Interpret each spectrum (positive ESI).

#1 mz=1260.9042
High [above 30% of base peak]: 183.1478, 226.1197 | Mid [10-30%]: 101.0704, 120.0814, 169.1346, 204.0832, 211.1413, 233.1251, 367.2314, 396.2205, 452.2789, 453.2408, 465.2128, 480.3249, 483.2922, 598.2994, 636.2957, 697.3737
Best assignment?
Small ions: 169.1346 C9H17N2O+, 120.0814 C8H10N+. Often a marker: 120.0814 (phenylalanine immonium); isomers are possible. No confident formula. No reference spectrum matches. It comes off at 305 s.

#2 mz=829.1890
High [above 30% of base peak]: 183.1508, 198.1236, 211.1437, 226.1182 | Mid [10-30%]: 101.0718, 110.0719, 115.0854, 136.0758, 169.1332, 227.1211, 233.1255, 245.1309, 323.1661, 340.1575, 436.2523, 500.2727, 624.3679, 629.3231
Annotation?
Small ions: 110.0719 C5H8N3+, 101.0718 C4H9N2O+. No confident formula. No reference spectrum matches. It comes off at 301 s.

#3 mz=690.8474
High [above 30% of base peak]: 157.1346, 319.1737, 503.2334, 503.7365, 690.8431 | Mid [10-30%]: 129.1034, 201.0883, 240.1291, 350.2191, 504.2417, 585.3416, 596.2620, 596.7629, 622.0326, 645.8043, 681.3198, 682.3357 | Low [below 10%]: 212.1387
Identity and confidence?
Small ions: 157.1346 C8H17N2O+, 129.1034 C6H13N2O+. No confident formula. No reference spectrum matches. It comes off at 188 s.

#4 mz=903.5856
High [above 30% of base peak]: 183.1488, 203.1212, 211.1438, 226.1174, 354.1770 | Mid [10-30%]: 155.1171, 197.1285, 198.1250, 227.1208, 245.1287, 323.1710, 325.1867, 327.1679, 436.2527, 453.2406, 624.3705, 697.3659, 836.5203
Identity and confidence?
No confident formula. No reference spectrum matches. It comes off at 309 s.

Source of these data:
Organism: Homo sapiens
Instrument: maXis
Method: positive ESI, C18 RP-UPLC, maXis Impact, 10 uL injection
Material: breast milk
Extract: methanol-water (4:1)
Clinical group: healthy
